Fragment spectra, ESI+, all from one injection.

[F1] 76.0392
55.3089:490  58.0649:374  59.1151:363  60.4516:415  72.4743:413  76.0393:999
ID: Composition C2H6NO2+; not identified further. A better scan would help confirm this. Much of the strong signal is not assigned to this ion. Retention 343 s. Collision energy 50.

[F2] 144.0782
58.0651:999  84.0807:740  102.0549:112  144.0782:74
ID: Ion formula probably C8H11NNa+. This ion alone may not settle the call. The spectrum may be mixed. Retention 342 s. Collision energy 50.
Peak formulas, by exact mass: m/z 58.0651 C3H8N+ (loss of C5H3Na); m/z 84.0807 C5H10N+ (loss of C3HNa); m/z 144.0782 precursor

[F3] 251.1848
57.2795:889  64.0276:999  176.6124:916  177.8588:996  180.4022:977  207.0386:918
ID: Ion formula probably C12H27O5+. A better scan would help confirm this. Much of the strong signal is not assigned to this ion. Retention 342 s. Collision energy 50.

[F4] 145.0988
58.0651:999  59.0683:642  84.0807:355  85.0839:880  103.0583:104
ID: Small ions: 84.0807 C5H10N+, 58.0651 C3H8N+. The spectrum may be mixed. Retention 343 s. Collision energy 50.

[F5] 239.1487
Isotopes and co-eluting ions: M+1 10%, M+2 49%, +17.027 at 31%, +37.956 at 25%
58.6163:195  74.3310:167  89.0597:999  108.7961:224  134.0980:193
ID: Tentatively pentaethylene glycol, OCCOCCOCCOCCOCCO (C10H22O6, [M+H]+). A better scan would help confirm this. Retention 344 s. Collision energy 50.
Ranked candidates for C10H22O6 [M+H]+: pentaethylene glycol, OCCOCCOCCOCCOCCO, p=0.55; other, p=0.45
Peak formulas, by exact mass: m/z 89.0597 C4H9O2+

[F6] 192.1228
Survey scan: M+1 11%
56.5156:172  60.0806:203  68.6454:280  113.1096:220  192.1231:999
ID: Composition C8H18NO4+; not identified further. A better scan would help confirm this. Retention 344 s. Collision energy 50.

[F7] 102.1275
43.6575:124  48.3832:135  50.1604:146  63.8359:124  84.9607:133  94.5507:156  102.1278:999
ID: Composition C6H16N+; not identified further. A better scan would help confirm this. Retention 345 s. Collision energy 50.

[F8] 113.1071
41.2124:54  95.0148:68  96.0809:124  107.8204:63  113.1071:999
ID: Composition C6H13N2+; not identified further. A better scan would help confirm this. Retention 344 s. Collision energy 50.

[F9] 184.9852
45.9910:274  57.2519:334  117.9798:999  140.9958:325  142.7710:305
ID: Reads as inorganic or metal-containing ion. A better scan would help confirm this. Retention 340 s. Collision energy 50.

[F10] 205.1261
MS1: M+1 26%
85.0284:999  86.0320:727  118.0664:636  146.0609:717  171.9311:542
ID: Composition C9H18NO4+; not identified further. What was isolated is the M+1 isotope of that ion. Retention 341 s. Collision energy 50.

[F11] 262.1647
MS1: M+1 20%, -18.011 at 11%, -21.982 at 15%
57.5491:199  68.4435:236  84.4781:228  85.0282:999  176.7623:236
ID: Ion formula probably C12H24NO5+. A better scan would help confirm this. Retention 344 s. Collision energy 50.
Peak formulas, by exact mass: m/z 85.0282 C4H5O2+

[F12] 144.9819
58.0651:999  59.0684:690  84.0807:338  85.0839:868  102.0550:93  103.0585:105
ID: Reads as inorganic or metal-containing ion. A better scan would help confirm this. The spectrum may be mixed. Retention 342 s. Collision energy 50.

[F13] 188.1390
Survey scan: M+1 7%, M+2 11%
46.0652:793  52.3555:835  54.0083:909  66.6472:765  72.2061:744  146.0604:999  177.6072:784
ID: Ion formula probably C8H18N3O2+. Much of the strong signal is not assigned to this ion. Retention 341 s. Collision energy 50.

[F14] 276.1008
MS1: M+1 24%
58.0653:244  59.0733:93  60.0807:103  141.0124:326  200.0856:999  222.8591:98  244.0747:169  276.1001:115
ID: Mass differences fit CH4O to 244.0747. Small ions: 60.0807 C3H10N+, 58.0653 C3H8N+. Retention 342 s. Collision energy 50.

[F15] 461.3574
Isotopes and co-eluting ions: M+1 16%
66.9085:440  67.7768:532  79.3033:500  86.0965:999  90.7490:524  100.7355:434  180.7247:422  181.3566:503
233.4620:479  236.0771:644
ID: Composition C24H49N2O6+; not identified further. A better scan would help confirm this. Much of the strong signal is not assigned to this ion. Retention 341 s. Collision energy 50.

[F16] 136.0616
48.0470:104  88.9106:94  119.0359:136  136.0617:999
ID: Composition C5H6N5+; not identified further. Retention 340 s. Collision energy 50.

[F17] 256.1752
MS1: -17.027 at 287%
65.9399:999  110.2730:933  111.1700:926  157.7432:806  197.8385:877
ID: Ion formula probably C10H26NO6+. This ion alone may not settle the call. Much of the strong signal is not assigned to this ion. Retention 341 s. Collision energy 50.

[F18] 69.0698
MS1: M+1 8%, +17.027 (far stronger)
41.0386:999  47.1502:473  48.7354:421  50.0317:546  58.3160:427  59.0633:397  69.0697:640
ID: Composition C5H9+; not identified further. Possibly formed in the source. Retention 340 s. Collision energy 50.

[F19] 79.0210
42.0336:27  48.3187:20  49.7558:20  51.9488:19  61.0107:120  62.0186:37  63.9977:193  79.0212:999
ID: [M+H]+ of C2H6OS, probably Dimethyl sulfoxide, C[S+](C)[O-]. Retention 342 s. Collision energy 50.
Ranked candidates for C2H6OS [M+H]+: Dimethyl sulfoxide, C[S+](C)[O-], p=0.89; other, p=0.11
Peak formulas, by exact mass: m/z 61.0107 C2H5S+ (loss of H2O); m/z 79.0212 precursor

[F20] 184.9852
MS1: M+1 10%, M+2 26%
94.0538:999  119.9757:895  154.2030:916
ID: Reads as inorganic or metal-containing ion. A better scan would help confirm this. Retention 341 s. Collision energy 50.

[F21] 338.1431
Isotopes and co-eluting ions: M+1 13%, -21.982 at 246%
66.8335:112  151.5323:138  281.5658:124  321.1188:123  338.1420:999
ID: Composition C12H21N5NaO5+; not identified further. A better scan would help confirm this. Retention 344 s. Collision energy 50.

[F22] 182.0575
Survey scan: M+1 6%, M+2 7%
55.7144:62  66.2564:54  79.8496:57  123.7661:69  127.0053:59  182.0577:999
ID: Composition C5H13NO4P+; not identified further. A better scan would help confirm this. Retention 344 s. Collision energy 50.

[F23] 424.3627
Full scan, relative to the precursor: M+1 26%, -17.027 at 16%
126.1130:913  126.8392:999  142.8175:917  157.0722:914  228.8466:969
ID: Ion formula probably C22H50NO6+. A better scan would help confirm this. Much of the strong signal is not assigned to this ion. Retention 345 s. Collision energy 50.

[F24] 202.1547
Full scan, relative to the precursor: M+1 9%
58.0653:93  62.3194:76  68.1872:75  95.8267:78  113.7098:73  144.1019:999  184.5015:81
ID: Composition C9H20N3O2+; not identified further. Retention 341 s. Collision energy 50.
Peak formulas, by exact mass: m/z 58.0653 C3H8N+; m/z 144.1019 C7H14NO2+ (loss of C2H6N2)

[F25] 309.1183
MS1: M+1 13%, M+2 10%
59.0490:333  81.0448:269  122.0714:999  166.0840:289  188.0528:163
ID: Small ions: 122.0714 C6H8N3+, 81.0448 C4H5N2+, 59.0490 C3H7O+. Retention 342 s. Collision energy 50.

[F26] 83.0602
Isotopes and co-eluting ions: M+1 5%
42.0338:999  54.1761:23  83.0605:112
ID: Composition C4H7N2+; not identified further. A better scan would help confirm this. Retention 340 s. Collision energy 50.
Peak formulas, by exact mass: m/z 42.0338 C2H4N+ (loss of C2H3N); m/z 83.0605 precursor

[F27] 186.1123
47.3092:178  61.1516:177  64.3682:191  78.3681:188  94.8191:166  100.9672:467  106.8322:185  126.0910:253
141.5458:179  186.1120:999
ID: Composition C9H16NO3+; not identified further. A better scan would help confirm this. Much of the strong signal is not assigned to this ion. The spectrum may be mixed. Retention 343 s. Collision energy 50.

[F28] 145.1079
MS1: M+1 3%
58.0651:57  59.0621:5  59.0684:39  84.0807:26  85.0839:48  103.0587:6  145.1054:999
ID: Small ions: 84.0807 C5H10N+, 58.0651 C3H8N+. Retention 344 s. Collision energy 50.

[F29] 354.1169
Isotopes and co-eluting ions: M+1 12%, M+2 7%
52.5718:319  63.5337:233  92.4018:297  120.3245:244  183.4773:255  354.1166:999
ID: Composition C12H21KN5O5+; not identified further. This ion alone may not settle the call. Much of the strong signal is not assigned to this ion. Retention 341 s. Collision energy 50.

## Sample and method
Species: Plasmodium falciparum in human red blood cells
Mass spectrometer: Thermo Orbitrap Exploris 240
Strain: PfD7-GFP
Material: red blood cells
Health: infected
Dose: 41 µM
Time: 12 h
Sample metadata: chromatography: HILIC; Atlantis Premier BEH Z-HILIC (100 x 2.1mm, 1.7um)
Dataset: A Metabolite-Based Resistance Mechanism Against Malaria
